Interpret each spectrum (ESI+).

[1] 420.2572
{81.0705, 0.130}[C6H9+] {83.0862, 0.173}[C6H11+] {93.0703, 0.103}[C7H9+] {95.0860, 0.784}[C7H11+] {97.1016, 0.296}[C7H13+] {107.0860, 0.156}[C8H11+] {109.1015, 0.220}[C8H13+] {111.0808, 0.121}[C7H11O+] {123.0806, 0.117}[C8H11O+] {125.0962, 0.500}[C8H13O+] {135.0804, 0.094}[C9H11O+] {141.0908, 0.110}[C8H13O2+] {159.1017, 0.182}[C8H15O3+] {171.1032, 0.092} {175.0968, 0.125}[C8H15O4+] {189.1120, 0.556}[C9H17O4+] {213.1115, 0.197}[C11H17O4+] {215.1277, 0.740}[C11H19O4+] {216.1311, 0.116} {227.1275, 1.000}[C12H19O4+] {228.1310, 0.141} {229.1431, 0.179}[C12H21O4+] {231.1222, 0.202}[C11H19O5+] {245.1380, 0.820}[C12H21O5+] {246.1418, 0.146} {363.2145, 0.158} {385.2218, 0.734}[C20H33O7+ (H2O + NH3 lost)] {386.2251, 0.204}
Which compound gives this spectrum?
Tentative composition C20H38NO8+. It comes off at 4.0 min.

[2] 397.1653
{81.0705, 0.096}[C6H9+] {93.0704, 0.074}[C7H9+] {95.0860, 0.134}[C7H11+] {97.1016, 0.133}[C7H13+] {99.0456, 0.085} {107.0871, 0.123} {109.1016, 0.097}[C8H13+] {119.0859, 0.069}[C9H11+] {123.0442, 0.389}[C7H7O2+] {123.0806, 0.084}[C8H11O+] {125.0962, 0.236}[C8H13O+] {147.0441, 0.190}[C9H7O2+] {149.0960, 0.066}[C10H13O+] {151.0391, 0.120}[C8H7O3+] {163.0390, 0.132}[C9H7O3+] {165.0546, 0.133}[C9H9O3+] {175.0390, 0.858}[C10H7O3+] {176.0426, 0.102} {177.0549, 0.130}[C10H9O3+] {189.0543, 0.081}[C11H9O3+] {189.1122, 0.127}[C9H17O4+] {205.0494, 0.119}[C11H9O4+] {209.1172, 0.085}[C12H17O3+] {227.1275, 0.116}[C12H19O4+] {245.1171, 1.000}[C15H17O3+] {246.1204, 0.190} {327.0862, 0.404}[C18H15O6+ (C5H10 lost)] {328.0896, 0.109}
What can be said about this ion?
Tentative composition C23H25O6+. It comes off at 3.9 min.

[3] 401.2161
{79.0556, 0.285} {81.0713, 0.521} {83.0861, 0.681}[C6H11+] {93.0704, 0.418}[C7H9+] {95.0496, 0.335}[C6H7O+] {95.0860, 0.439}[C7H11+] {97.0653, 0.262}[C6H9O+] {97.1016, 0.511}[C7H13+] {99.0808, 0.355}[C6H11O+] {107.0859, 0.484}[C8H11+] {109.0651, 0.718}[C7H9O+] {109.1015, 0.323}[C8H13+] {111.0807, 0.423}[C7H11O+] {119.0872, 0.254} {121.0651, 0.255}[C8H9O+] {121.1029, 0.357} {123.0806, 0.659}[C8H11O+] {125.0962, 0.761}[C8H13O+] {127.0754, 0.276}[C7H11O2+] {149.0981, 0.348} {167.0703, 0.340}[C9H11O3+] {175.0987, 0.337} {189.1122, 0.430}[C9H17O4+] {227.1277, 0.363}[C12H19O4+] {273.1897, 0.408} {291.1951, 1.000}[C18H27O3+] {292.1985, 0.315} {365.2320, 0.350}
Annotation?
C20H33O8+; most likely C20H32O8 as [M+H]+. No structure assigned. It comes off at 3.9 min.

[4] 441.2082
{81.0704, 0.020}[C6H9+] {83.0497, 0.014}[C5H7O+] {83.0861, 0.026}[C6H11+] {93.0704, 0.018}[C7H9+] {95.0496, 0.013}[C6H7O+] {95.0860, 0.017}[C7H11+] {97.1016, 0.034}[C7H13+] {99.0444, 0.018}[C5H7O2+] {105.0714, 0.016} {107.0859, 0.027}[C8H11+] {109.0651, 0.017}[C7H9O+] {109.1016, 0.019}[C8H13+] {111.0807, 0.025}[C7H11O+] {121.1013, 0.014}[C9H13+] {123.0806, 0.017}[C8H11O+] {125.0963, 0.052}[C8H13O+] {135.0805, 0.015}[C9H11O+] {149.0959, 0.014}[C10H13O+] {153.0910, 0.021}[C9H13O2+] {175.0987, 0.021} {189.1120, 0.036}[C9H17O4+] {197.0784, 0.092}[C8H14NaO4+] {211.0941, 0.095}[C9H16NaO4+] {231.1261, 0.026} {245.1423, 0.029} {253.1044, 0.072}[C11H18NaO5+] {267.1202, 0.102}[C12H20NaO5+] {441.2088, 1.000}[C20H34NaO9+ (precursor)]
What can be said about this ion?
Tentative composition C20H34NaO9+. It comes off at 3.8 min.

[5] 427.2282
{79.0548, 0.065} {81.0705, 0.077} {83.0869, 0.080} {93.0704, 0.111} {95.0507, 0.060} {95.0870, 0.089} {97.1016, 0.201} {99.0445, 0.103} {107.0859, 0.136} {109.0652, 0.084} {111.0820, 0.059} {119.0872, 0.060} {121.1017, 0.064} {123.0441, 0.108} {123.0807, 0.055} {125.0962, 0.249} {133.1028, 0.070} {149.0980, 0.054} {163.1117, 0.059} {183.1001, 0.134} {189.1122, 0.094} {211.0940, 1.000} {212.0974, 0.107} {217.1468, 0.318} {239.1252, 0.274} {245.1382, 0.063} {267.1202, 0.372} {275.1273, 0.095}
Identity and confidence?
Low-mass fragments fit 125.0962 C8H13O+, 123.0807 C8H11O+, 123.0441 C7H7O2+, 121.1017 C9H13+, 109.0652 C7H9O+, 107.0859 C8H11+, 99.0445 C5H7O2+, 97.1016 C7H13+, 93.0704 C7H9+, 81.0705 C6H9+, 79.0548 C6H7+. It comes off at 3.8 min.

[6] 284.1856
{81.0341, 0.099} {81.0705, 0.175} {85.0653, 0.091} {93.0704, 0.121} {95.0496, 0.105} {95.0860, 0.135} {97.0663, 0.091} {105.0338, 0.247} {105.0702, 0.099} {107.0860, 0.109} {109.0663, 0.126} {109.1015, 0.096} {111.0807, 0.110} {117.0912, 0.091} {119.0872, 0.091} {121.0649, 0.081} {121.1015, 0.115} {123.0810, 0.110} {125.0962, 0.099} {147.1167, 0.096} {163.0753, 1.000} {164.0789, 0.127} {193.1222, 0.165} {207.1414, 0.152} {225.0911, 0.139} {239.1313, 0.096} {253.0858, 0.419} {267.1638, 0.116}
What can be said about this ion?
C15H26NO4+; most likely C15H22O4 as [M+NH4]+. No structure assigned. Much of the strong signal is not assigned to this ion. It comes off at 3.8 min.

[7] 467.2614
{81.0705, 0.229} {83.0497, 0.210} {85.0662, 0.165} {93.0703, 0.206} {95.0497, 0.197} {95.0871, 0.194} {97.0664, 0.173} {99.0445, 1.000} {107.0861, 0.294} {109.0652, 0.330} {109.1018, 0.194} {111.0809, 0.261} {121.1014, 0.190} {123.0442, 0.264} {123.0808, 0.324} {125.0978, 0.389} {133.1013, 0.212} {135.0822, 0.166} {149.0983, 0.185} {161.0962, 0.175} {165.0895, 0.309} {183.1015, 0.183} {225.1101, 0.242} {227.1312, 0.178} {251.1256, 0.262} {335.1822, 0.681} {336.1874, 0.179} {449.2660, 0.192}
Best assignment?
Low-mass fragments fit 133.1013 C10H13+, 123.0808 C8H11O+, 123.0442 C7H7O2+, 121.1014 C9H13+, 111.0809 C7H11O+, 109.1018 C8H13+, 109.0652 C7H9O+, 107.0861 C8H11+, 99.0445 C5H7O2+, 95.0497 C6H7O+, 93.0703 C7H9+, 83.0497 C5H7O+, 81.0705 C6H9+. It comes off at 3.9 min.

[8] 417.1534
{79.0549, 0.125}[C6H7+] {81.0705, 0.271}[C6H9+] {83.0861, 0.140}[C6H11+] {93.0704, 0.178}[C7H9+] {95.0496, 0.135}[C6H7O+] {95.0860, 0.167}[C7H11+] {97.1017, 0.127}[C7H13+] {99.0809, 0.116}[C6H11O+] {107.0496, 0.118}[C7H7O+] {107.0859, 0.177}[C8H11+] {109.0652, 0.206}[C7H9O+] {111.0807, 0.116}[C7H11O+] {119.0859, 0.128}[C9H11+] {121.1014, 0.153}[C9H13+] {123.0806, 0.253}[C8H11O+] {125.0962, 0.228}[C8H13O+] {149.0962, 0.118}[C10H13O+] {167.0703, 1.000}[C9H11O3+] {168.0736, 0.121} {173.0598, 0.179}[C11H9O2+] {181.0495, 0.580}[C9H9O4+] {189.1121, 0.125}[C9H17O4+] {191.0703, 0.287}[C11H11O3+] {213.1119, 0.185}[C11H17O4+] {227.1276, 0.222}[C12H19O4+] {291.1951, 0.124} {383.2050, 0.115} {401.2166, 0.209}
Annotation?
Tentative composition C22H25O8+. A better scan would help confirm this. It comes off at 3.8 min.

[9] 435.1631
{81.0713, 0.047} {93.0704, 0.053}[C7H9+] {95.0496, 0.040}[C6H7O+] {95.0870, 0.064} {97.1027, 0.049} {99.0456, 0.060} {107.0859, 0.071}[C8H11+] {109.0652, 0.059}[C7H9O+] {109.1028, 0.044} {119.0859, 0.040}[C9H11+] {121.0650, 0.055}[C8H9O+] {123.0808, 0.049}[C8H11O+] {125.0978, 0.116} {149.0617, 0.090} {153.0931, 0.051} {165.0934, 0.044} {167.0727, 0.106} {177.0547, 0.087}[C10H9O3+] {181.0496, 0.097}[C9H9O4+] {181.0860, 0.052}[C10H13O3+] {189.1147, 0.064} {191.0708, 0.041}[C11H11O3+] {208.0762, 0.059} {209.0801, 0.120}[C11H13O4+] {227.1313, 0.047} {246.1463, 0.043} {377.2305, 0.051} {435.1639, 1.000}[C22H27O9+ (precursor)]
Best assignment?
Tentative composition C22H27O9+. Another ion of the same compound would help confirm this. It comes off at 3.9 min.

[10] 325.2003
{81.0705, 0.339}[C6H9+] {83.0497, 0.231}[C5H7O+] {93.0703, 0.416}[C7H9+] {95.0497, 0.348}[C6H7O+] {95.0860, 0.514}[C7H11+] {99.0445, 1.000}[C5H7O2+] {99.0809, 0.311}[C6H11O+] {107.0859, 0.469}[C8H11+] {109.0652, 0.414}[C7H9O+] {109.1028, 0.307} {111.0820, 0.262} {112.0761, 0.238} {119.0857, 0.268}[C9H11+] {121.1028, 0.253} {123.0807, 0.405}[C8H11O+] {125.0962, 0.507}[C8H13O+] {133.1029, 0.231} {135.0806, 0.264}[C9H11O+] {137.0598, 0.391}[C8H9O2+] {137.0962, 0.269}[C9H13O+] {149.0961, 0.254}[C10H13O+] {151.0755, 0.261}[C9H11O2+] {151.1117, 0.291}[C10H15O+] {153.0910, 0.303}[C9H13O2+] {163.1117, 0.241}[C11H15O+] {165.0910, 0.357}[C10H13O2+] {291.2003, 0.338} {325.2046, 0.252}[C18H29O5+ (precursor)]
Annotation?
C18H29O5+; most likely C18H28O5 as [M+H]+. No structure assigned. It comes off at 3.9 min.
Chance of each structure for C18H28O5 [M+H]+: Hymeglusin, CC(=CC(=O)O)C=C(C)CC(C)CCCCC1OC(=O)C1CO, p=9%; CC12CC3OCCCC3OC1CC1OC3CCCOC3CC1O2, p=5%; something else, p=86%

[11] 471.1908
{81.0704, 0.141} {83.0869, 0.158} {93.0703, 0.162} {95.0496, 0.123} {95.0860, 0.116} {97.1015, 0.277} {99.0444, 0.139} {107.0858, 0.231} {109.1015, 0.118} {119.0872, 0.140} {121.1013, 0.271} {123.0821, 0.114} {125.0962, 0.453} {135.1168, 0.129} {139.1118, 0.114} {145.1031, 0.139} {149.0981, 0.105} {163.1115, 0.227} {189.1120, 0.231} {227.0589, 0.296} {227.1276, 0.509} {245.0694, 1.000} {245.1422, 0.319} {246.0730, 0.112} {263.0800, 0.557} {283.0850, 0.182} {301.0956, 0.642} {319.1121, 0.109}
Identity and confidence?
Tentative formulas, best first: C28H27N2O5+ (89% of fragment height). Low-mass fragments fit 139.1118 C9H15O+, 135.1168 C10H15+, 125.0962 C8H13O+, 121.1013 C9H13+, 109.1015 C8H13+, 107.0858 C8H11+, 99.0444 C5H7O2+, 97.1015 C7H13+, 95.0860 C7H11+, 95.0496 C6H7O+, 93.0703 C7H9+, 81.0704 C6H9+. It comes off at 4.0 min.

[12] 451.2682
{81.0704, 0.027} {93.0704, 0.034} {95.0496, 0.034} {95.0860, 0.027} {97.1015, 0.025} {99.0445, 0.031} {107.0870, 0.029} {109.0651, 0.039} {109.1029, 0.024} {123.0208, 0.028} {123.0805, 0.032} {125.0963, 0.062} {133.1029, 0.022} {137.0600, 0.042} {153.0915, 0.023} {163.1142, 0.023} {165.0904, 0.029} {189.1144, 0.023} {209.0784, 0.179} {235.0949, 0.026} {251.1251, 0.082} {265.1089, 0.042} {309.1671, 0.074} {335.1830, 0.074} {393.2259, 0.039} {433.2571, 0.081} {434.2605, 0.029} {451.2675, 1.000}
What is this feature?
Precursor loses H2O to 433.2571. Low-mass fragments fit 153.0915 C9H13O2+, 125.0963 C8H13O+, 123.0805 C8H11O+, 109.0651 C7H9O+, 99.0445 C5H7O2+, 97.1015 C7H13+, 95.0860 C7H11+, 95.0496 C6H7O+, 93.0704 C7H9+, 81.0704 C6H9+. It comes off at 3.8 min.

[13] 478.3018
{81.0712, 0.519} {83.0497, 0.700}[C5H7O+] {85.0655, 0.418}[C5H9O+] {93.0703, 0.591}[C7H9+] {95.0507, 0.435} {95.0860, 0.564}[C7H11+] {99.0455, 0.718} {105.0704, 0.397}[C8H9+] {107.0858, 0.774}[C8H11+] {109.0652, 0.584}[C7H9O+] {109.1014, 0.500}[C8H13+] {119.0872, 0.403} {121.1028, 0.417} {123.0808, 0.614}[C8H11O+] {125.0963, 1.000}[C8H13O+] {127.0755, 0.367}[C7H11O2+] {133.1014, 0.514}[C10H13+] {135.0804, 0.445}[C9H11O+] {149.0965, 0.417}[C10H13O+] {153.0909, 0.384}[C9H13O2+] {155.1072, 0.369}[C9H15O2+] {163.1119, 0.359}[C11H15O+] {165.0913, 0.375}[C10H13O2+] {189.1143, 0.370}[C12H15NO+•] {227.1313, 0.394}[C15H17NO+•] {245.1419, 0.484}[C15H19NO2+•] {261.1072, 0.790} {443.2662, 0.370}[C23H39O8+ (H2O + NH3 lost)]
Identity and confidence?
Tentative composition C23H44NO9+. It comes off at 4.0 min.

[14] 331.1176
{81.0705, 0.069}[C6H9+] {93.0704, 0.056}[C7H9+] {95.0859, 0.084}[C7H11+] {99.0445, 0.050}[C5H7O2+] {107.0871, 0.058} {109.0652, 0.049}[C7H9O+] {109.1016, 0.049}[C8H13+] {121.1016, 0.046}[C9H13+] {137.0598, 0.476}[C8H9O2+] {139.0155, 0.144} {149.0596, 0.131}[C9H9O2+] {165.0722, 0.050} {167.0702, 0.516}[C9H11O3+] {181.0675, 0.051} {183.0805, 0.087}[C13H11O+] {197.0580, 0.074} {210.0706, 0.047} {211.0752, 0.121}[C14H11O2+] {225.0912, 0.046}[C15H13O2+] {238.0624, 0.051} {239.0698, 0.045}[C15H11O3+ (C3H8O3 lost)] {243.1022, 0.063}[C15H15O3+ (C3H4O3 lost)] {251.1657, 0.057} {253.0858, 0.047}[C16H13O3+ (C2H6O3 lost)] {256.0721, 0.053}[C15H12O4+•] {271.1009, 0.090} {288.0994, 0.153}[C16H16O5+•] {331.1172, 1.000}[C18H19O6+ (precursor)]
What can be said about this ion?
C18H19O6+; most likely C18H18O6 as [M+H]+. No structure assigned. It comes off at 3.8 min.

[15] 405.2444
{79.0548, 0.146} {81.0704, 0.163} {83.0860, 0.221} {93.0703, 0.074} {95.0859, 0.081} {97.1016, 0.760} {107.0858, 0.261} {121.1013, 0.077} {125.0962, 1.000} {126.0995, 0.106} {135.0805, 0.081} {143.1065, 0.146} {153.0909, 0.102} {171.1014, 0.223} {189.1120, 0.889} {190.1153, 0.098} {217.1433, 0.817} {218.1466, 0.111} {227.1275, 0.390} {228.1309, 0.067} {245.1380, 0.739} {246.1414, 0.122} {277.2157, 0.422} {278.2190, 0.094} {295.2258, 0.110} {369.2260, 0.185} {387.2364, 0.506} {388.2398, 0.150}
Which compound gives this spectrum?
Low-mass fragments fit 135.0805 C9H11O+, 125.0962 C8H13O+, 121.1013 C9H13+, 107.0858 C8H11+, 97.1016 C7H13+, 95.0859 C7H11+, 93.0703 C7H9+, 83.0860 C6H11+, 81.0704 C6H9+, 79.0548 C6H7+. It comes off at 3.8 min.

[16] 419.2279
{83.0861, 0.699}[C6H11+] {93.0703, 0.113}[C7H9+] {95.0860, 0.085}[C7H11+] {97.1016, 0.491}[C7H13+] {107.0858, 0.175}[C8H11+] {111.0807, 0.401}[C7H11O+] {125.0962, 0.766}[C8H13O+] {129.0912, 0.100}[C7H13O2+] {135.0805, 0.105}[C9H11O+] {139.0753, 0.094}[C8H11O2+] {153.0909, 0.094}[C9H13O2+] {157.0859, 0.290}[C8H13O3+] {167.0703, 0.081}[C9H11O3+] {171.1016, 0.143}[C9H15O3+] {175.0965, 0.768}[C8H15O4+] {189.1120, 0.818}[C9H17O4+] {190.1154, 0.095} {213.1120, 0.871}[C11H17O4+] {214.1156, 0.120} {227.1276, 1.000}[C12H19O4+] {228.1312, 0.159} {231.1225, 0.835}[C11H19O5+] {232.1259, 0.123} {245.1381, 0.878}[C12H21O5+] {246.1414, 0.154} {383.2060, 0.271}[C20H31O7+ (2 H2O lost)] {401.2165, 0.551}[C20H33O8+ (H2O lost)] {402.2207, 0.183}
What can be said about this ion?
Tentative composition C20H35O9+. It comes off at 3.8 min.

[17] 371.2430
{79.0548, 0.249}[C6H7+] {81.0705, 0.264}[C6H9+] {83.0497, 0.102}[C5H7O+] {83.0869, 0.279} {93.0703, 0.183}[C7H9+] {95.0860, 0.246}[C7H11+] {97.1016, 0.437}[C7H13+] {99.0445, 0.119}[C5H7O2+] {107.0859, 0.347}[C8H11+] {109.0663, 0.103} {109.1015, 1.000}[C8H13+] {111.0807, 0.119}[C7H11O+] {119.0871, 0.175} {121.1014, 0.114}[C9H13+] {123.0820, 0.092} {125.0962, 0.521}[C8H13O+] {130.0501, 0.101} {133.1012, 0.091}[C10H13+] {135.0807, 0.100}[C9H11O+] {137.0978, 0.156} {143.1067, 0.096}[C8H15O2+] {155.1088, 0.194} {167.0702, 0.098}[C9H11O3+] {167.1089, 0.097} {173.1174, 0.322}[C9H17O3+] {199.1329, 0.200}[C11H19O3+] {229.1469, 0.213} {371.2424, 0.544}[C20H35O6+ (precursor)]
What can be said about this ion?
Tentative composition C20H35O6+. Another ion of the same compound would help confirm this. It comes off at 4.0 min.

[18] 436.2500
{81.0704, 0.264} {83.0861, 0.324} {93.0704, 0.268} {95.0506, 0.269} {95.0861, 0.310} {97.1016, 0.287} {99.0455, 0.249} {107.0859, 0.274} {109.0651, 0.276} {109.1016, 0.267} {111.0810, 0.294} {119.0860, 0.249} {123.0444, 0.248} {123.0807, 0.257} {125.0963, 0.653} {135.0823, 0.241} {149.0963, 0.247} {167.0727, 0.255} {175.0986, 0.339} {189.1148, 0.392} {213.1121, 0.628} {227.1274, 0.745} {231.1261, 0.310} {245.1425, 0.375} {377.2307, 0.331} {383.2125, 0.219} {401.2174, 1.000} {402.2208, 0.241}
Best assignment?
Low-mass fragments fit 149.0963 C10H13O+, 125.0963 C8H13O+, 123.0807 C8H11O+, 123.0444 C7H7O2+, 119.0860 C9H11+, 111.0810 C7H11O+, 109.1016 C8H13+, 109.0651 C7H9O+, 107.0859 C8H11+, 97.1016 C7H13+, 95.0861 C7H11+, 93.0704 C7H9+, 83.0861 C6H11+, 81.0704 C6H9+. It comes off at 3.9 min.

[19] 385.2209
{79.0548, 0.085}[C6H7+] {81.0705, 0.119}[C6H9+] {83.0861, 0.236}[C6H11+] {93.0704, 0.107}[C7H9+] {95.0860, 1.000}[C7H11+] {96.0893, 0.081} {97.0652, 0.072}[C6H9O+] {97.1016, 0.335}[C7H13+] {99.0444, 0.098}[C5H7O2+] {107.0858, 0.159}[C8H11+] {109.1015, 0.188}[C8H13+] {111.0808, 0.131}[C7H11O+] {119.0855, 0.048}[C9H11+] {121.1014, 0.049}[C9H13+] {123.0806, 0.077}[C8H11O+] {125.0962, 0.474}[C8H13O+] {135.0806, 0.055}[C9H11O+] {137.0598, 0.099}[C8H9O2+] {141.0910, 0.068}[C8H13O2+] {153.0910, 0.055}[C9H13O2+] {159.1017, 0.126}[C8H15O3+] {167.0702, 0.069}[C9H11O3+] {171.1016, 0.071}[C9H15O3+] {175.0965, 0.094}[C8H15O4+] {189.1120, 0.302}[C9H17O4+] {227.1273, 0.182}[C12H19O4+] {277.2158, 0.051}[C18H29O2+] {385.2216, 0.475}[C20H33O7+ (precursor)]
Annotation?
Tentative composition C20H33O7+. Another ion of the same compound would help confirm this. It comes off at 4.0 min.

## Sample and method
Organism: Homo sapiens
Mass spectrometer: Q Exactive
Preparation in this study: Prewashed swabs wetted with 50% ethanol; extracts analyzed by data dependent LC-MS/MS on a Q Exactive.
Extract: 50% ethanol swab
Material: skin and surface swab
Study: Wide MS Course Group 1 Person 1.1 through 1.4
